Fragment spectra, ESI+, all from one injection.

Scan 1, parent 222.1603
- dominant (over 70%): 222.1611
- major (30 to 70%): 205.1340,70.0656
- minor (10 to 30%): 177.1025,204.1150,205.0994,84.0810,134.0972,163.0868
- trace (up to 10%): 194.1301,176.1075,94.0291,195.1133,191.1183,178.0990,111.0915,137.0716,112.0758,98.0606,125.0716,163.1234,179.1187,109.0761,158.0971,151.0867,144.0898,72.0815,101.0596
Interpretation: Best ion formula, uncertain: C12H20N3O+. The call may need more than this one scan. Confidence 0.76. RT = 72 s.
Annotated peaks: 70.0656 C4H8N+; 72.0815 C4H10N+; 84.0810 C5H10N+; 94.0291 C5H4NO+; 98.0606 C5H8NO+; 109.0761 C6H9N2+; 111.0915 C6H11N2+; 112.0758 C6H10NO+; 125.0716 C6H9N2O+; 134.0972 C9H12N+; 137.0716 C7H9N2O+; 151.0867 C8H11N2O+; 158.0971 C11H12N+; 163.0868 C9H11N2O+; 163.1234 C10H15N2+; 176.1075 C11H14NO+; 177.1025 C10H13N2O+; 179.1187 C10H15N2O+; 191.1183 C11H15N2O+; 194.1301 C10H16N3O+; 205.1340 C12H17N2O+; 222.1611 C12H20N3O+ (precursor)

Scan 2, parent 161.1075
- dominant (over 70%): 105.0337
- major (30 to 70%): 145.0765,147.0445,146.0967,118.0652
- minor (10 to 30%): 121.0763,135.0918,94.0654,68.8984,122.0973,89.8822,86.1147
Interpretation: Best ion formula, uncertain: C10H13N2+. Much of the strong signal is not assigned to this ion. RT = 73 s

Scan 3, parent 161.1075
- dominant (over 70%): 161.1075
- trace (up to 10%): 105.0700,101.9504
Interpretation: Likely formula C10H12N2 ([M+H]+, ion C10H13N2+). This scan alone may not settle the call. Confidence 0.85. RT = 73 s.
Annotated peaks: 105.0700 C8H9+; 161.1075 C10H13N2+ (precursor)

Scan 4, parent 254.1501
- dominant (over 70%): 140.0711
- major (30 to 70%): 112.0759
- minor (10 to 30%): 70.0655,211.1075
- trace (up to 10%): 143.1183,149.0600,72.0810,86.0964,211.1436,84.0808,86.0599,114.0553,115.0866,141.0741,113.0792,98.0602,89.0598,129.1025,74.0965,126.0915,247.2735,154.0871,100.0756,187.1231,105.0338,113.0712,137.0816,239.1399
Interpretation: Likely formula C12H19N3O3 ([M+H]+, ion C12H20N3O3+). This scan alone may not settle the call. Confidence 0.79. RT = 73 s.
Annotated peaks: 70.0655 C4H8N+; 72.0810 C4H10N+; 84.0808 C5H10N+; 86.0964 C5H12N+; 112.0759 C6H10NO+; 140.0711 C7H10NO2+; 143.1183 C7H15N2O+; 149.0600 C9H9O2+; 211.1075 C10H15N2O3+; 211.1436 C11H19N2O2+

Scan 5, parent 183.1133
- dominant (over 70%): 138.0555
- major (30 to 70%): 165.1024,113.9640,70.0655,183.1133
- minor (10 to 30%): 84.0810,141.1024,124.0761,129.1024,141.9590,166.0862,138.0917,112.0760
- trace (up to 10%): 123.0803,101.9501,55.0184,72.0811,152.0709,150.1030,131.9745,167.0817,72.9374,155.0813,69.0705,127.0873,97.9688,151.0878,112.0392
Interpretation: The ion is C9H15N2O2+. This scan alone may not settle the call. Confidence 0.97. RT = 73 s.
Annotated peaks: 55.0184 C3H3O+; 69.0705 C5H9+; 70.0655 C4H8N+; 72.0811 C4H10N+; 84.0810 C5H10N+; 112.0392 C5H6NO2+; 112.0760 C6H10NO+; 123.0803 C8H11O+; 124.0761 C7H10NO+; 127.0873 C6H11N2O+; 129.1024 C6H13N2O+; 138.0555 C7H8NO2+; 138.0917 C8H12NO+; 141.1024 C7H13N2O+; 151.0878 C8H11N2O+; 152.0709 C8H10NO2+; 155.0813 C7H11N2O2+; 165.1024 C9H13N2O+; 166.0862 C9H12NO2+; 167.0817 C8H11N2O2+; 183.1133 C9H15N2O2+ (precursor)

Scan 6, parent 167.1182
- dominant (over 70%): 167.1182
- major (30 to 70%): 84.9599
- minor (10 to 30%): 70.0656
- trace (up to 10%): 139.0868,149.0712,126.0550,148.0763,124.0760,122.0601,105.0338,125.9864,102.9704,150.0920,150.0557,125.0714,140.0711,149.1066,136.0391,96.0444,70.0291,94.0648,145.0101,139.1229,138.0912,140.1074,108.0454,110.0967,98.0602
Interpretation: Best ion formula, uncertain: C9H15N2O+. RT = 74 s

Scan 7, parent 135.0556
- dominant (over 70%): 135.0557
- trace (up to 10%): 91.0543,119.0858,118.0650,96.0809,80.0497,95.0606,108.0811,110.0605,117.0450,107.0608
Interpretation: The ion is C7H7N2O+. RT = 74 s

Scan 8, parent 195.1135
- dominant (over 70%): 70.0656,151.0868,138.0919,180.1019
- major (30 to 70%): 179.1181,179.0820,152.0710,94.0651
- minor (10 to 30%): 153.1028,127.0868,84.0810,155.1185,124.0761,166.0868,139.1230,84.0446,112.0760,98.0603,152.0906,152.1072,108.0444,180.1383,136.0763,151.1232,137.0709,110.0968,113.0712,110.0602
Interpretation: Likely formula C10H14N2O2 ([M+H]+, ion C10H15N2O2+). This scan alone may not settle the call. Confidence 0.76. RT = 74 s.
Annotated peaks: 70.0656 C4H8N+; 84.0446 C4H6NO+; 84.0810 C5H10N+; 94.0651 C6H8N+; 98.0603 C5H8NO+; 108.0444 C6H6NO+; 110.0602 C6H8NO+; 110.0968 C7H12N+; 112.0760 C6H10NO+; 113.0712 C5H9N2O+; 124.0761 C7H10NO+; 127.0868 C6H11N2O+; 136.0763 C8H10NO+; 137.0709 C7H9N2O+; 138.0919 C8H12NO+; 139.1230 C8H15N2+; 151.0868 C8H11N2O+; 151.1232 C9H15N2+; 152.0710 C8H10NO2+; 152.1072 C9H14NO+; 153.1028 C8H13N2O+; 166.0868 C9H12NO2+; 179.0820 C9H11N2O2+
Chance of each structure for C10H14N2O2 [M+H]+: Laccarin, CC(O)=C1C(O)=NC2C1=NCCC2C: 8%; O=C1C2CCCN2C(=O)C2CCCN12: 7%; none of these: 85%

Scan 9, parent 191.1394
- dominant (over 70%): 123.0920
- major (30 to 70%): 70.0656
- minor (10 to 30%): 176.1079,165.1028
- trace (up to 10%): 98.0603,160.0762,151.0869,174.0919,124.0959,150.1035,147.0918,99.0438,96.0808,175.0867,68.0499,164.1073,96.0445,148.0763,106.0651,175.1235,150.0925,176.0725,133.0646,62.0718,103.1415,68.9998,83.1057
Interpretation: Best ion formula, uncertain: C8H19N2O3+. This scan alone may not settle the call. Confidence 0.70. RT = 74 s.
Annotated peaks: 70.0656 C4H8N+; 96.0808 C6H10N+; 98.0603 C5H8NO+; 99.0438 C5H7O2+; 123.0920 C7H11N2+

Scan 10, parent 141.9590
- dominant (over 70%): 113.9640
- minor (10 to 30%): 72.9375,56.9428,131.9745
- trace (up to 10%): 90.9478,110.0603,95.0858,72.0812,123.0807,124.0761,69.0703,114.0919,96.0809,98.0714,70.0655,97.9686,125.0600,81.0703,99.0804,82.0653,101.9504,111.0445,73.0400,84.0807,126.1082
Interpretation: Likely iron adduct ion: FeC3H4NO2+. Confidence 0.97. RT = 75 s

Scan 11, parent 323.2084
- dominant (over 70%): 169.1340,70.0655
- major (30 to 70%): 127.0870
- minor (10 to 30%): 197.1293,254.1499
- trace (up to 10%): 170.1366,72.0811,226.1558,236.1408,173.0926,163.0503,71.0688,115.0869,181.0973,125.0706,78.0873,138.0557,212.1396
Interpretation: Likely formula C16H26N4O3 ([M+H]+, ion C16H27N4O3+). Confidence 0.85. RT = 75 s.
Annotated peaks: 70.0655 C4H8N+; 72.0811 C4H10N+; 127.0870 C6H11N2O+; 169.1340 C9H17N2O+; 197.1293 C10H17N2O2+; 226.1558 C11H20N3O2+; 254.1499 C12H20N3O3+

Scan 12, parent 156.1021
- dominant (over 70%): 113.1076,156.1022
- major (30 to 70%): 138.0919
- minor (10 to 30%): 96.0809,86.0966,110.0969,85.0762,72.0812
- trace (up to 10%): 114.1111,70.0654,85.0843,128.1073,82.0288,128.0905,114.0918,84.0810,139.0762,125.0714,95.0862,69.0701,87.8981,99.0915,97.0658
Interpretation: Likely formula C8H13NO2 ([M+H]+, ion C8H14NO2+). Confidence 0.87. RT = 76 s.
Annotated peaks: 69.0701 C5H9+; 70.0654 C4H8N+; 72.0812 C4H10N+; 82.0288 C4H4NO+; 84.0810 C5H10N+; 86.0966 C5H12N+; 95.0862 C7H11+; 96.0809 C6H10N+; 110.0969 C7H12N+; 114.0918 C6H12NO+; 128.1073 C7H14NO+; 138.0919 C8H12NO+; 139.0762 C8H11O2+; 156.1022 C8H14NO2+ (precursor)

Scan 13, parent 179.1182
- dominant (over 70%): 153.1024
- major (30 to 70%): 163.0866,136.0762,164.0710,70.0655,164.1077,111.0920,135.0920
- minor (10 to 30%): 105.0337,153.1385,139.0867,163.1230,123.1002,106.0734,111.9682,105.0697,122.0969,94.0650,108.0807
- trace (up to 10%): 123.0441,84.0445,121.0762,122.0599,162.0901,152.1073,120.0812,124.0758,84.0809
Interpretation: Best ion formula, uncertain: C10H15N2O+. Confidence 0.75. RT = 76 s.
Annotated peaks: 70.0655 C4H8N+; 84.0445 C4H6NO+; 84.0809 C5H10N+; 94.0650 C6H8N+; 105.0337 C7H5O+; 105.0697 C8H9+; 108.0807 C7H10N+; 111.0920 C6H11N2+; 120.0812 C8H10N+; 121.0762 C7H9N2+; 122.0599 C7H8NO+; 122.0969 C8H12N+; 124.0758 C7H10NO+; 135.0920 C8H11N2+; 136.0762 C8H10NO+; 139.0867 C7H11N2O+; 152.1073 C9H14NO+; 153.1024 C8H13N2O+; 163.0866 C9H11N2O+

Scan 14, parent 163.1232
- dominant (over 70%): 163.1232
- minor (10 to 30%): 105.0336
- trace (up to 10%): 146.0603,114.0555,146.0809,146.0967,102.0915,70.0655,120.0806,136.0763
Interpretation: Best ion formula, uncertain: C10H15N2+. This scan alone may not settle the call. RT = 76 s

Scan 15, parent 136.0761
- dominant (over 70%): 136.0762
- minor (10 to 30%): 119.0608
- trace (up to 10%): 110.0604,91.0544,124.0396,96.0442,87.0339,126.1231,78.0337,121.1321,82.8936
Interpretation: The ion is C8H10NO+. RT = 77 s

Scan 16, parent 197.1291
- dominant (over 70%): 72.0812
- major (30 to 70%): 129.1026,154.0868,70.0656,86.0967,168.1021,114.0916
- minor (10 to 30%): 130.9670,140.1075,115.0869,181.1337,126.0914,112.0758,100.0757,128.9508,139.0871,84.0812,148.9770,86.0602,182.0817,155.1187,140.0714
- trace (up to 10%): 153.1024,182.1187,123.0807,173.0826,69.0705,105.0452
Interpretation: Best ion formula, uncertain: C10H17N2O2+. Confidence 0.75. RT = 77 s.
Annotated peaks: 69.0705 C5H9+; 70.0656 C4H8N+; 72.0812 C4H10N+; 84.0812 C5H10N+; 86.0602 C4H8NO+; 86.0967 C5H12N+; 100.0757 C5H10NO+; 105.0452 C6H5N2+; 112.0758 C6H10NO+; 114.0916 C6H12NO+; 115.0869 C5H11N2O+; 123.0807 C8H11O+; 126.0914 C7H12NO+; 129.1026 C6H13N2O+; 139.0871 C7H11N2O+; 140.0714 C7H10NO2+; 140.1075 C8H14NO+; 153.1024 C8H13N2O+; 154.0868 C8H12NO2+; 155.1187 C8H15N2O+; 168.1021 C9H14NO2+

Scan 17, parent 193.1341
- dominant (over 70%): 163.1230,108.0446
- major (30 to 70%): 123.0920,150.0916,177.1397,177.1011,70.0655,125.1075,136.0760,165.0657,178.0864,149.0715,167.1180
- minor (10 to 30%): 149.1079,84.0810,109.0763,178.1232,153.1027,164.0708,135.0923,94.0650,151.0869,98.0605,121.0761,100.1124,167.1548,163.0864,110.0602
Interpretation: Best ion formula, uncertain: C11H17N2O+. This scan alone may not settle the call. Confidence 0.86. RT = 78 s.
Annotated peaks: 70.0655 C4H8N+; 84.0810 C5H10N+; 94.0650 C6H8N+; 98.0605 C5H8NO+; 100.1124 C6H14N+; 108.0446 C6H6NO+; 109.0763 C6H9N2+; 110.0602 C6H8NO+; 121.0761 C7H9N2+; 123.0920 C7H11N2+; 125.1075 C7H13N2+; 135.0923 C8H11N2+; 136.0760 C8H10NO+; 149.0715 C8H9N2O+; 149.1079 C9H13N2+; 150.0916 C9H12NO+; 151.0869 C8H11N2O+; 153.1027 C8H13N2O+; 163.0864 C9H11N2O+; 163.1230 C10H15N2+; 167.1180 C9H15N2O+

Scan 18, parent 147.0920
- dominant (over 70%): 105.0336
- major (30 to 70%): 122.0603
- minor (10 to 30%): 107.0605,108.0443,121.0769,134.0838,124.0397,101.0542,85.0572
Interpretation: Best ion formula, uncertain: C9H11N2+. This scan alone may not settle the call. Much of the strong signal is not assigned to this ion. RT = 79 s

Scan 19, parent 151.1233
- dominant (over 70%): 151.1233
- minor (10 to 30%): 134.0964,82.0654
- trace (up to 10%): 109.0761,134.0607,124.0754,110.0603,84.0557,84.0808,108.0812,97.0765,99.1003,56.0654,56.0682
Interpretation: Likely formula C9H14N2 ([M+H]+, ion C9H15N2+). Confidence 0.88. RT = 79 s.
Annotated peaks: 82.0654 C5H8N+; 84.0808 C5H10N+; 97.0765 C5H9N2+; 108.0812 C7H10N+; 109.0761 C6H9N2+; 134.0964 C9H12N+; 151.1233 C9H15N2+ (precursor)

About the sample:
Organism or sample type: Homo sapiens
MS platform: Q Exactive
Sample metadata: method: C18 LC-MS/MS positive mode DDA, Q Exactive; treatment: hydrogen peroxide bleaching; material: tooth crown (enamel and dentin)
Title: phase 3 300 human teeth samples
Accession: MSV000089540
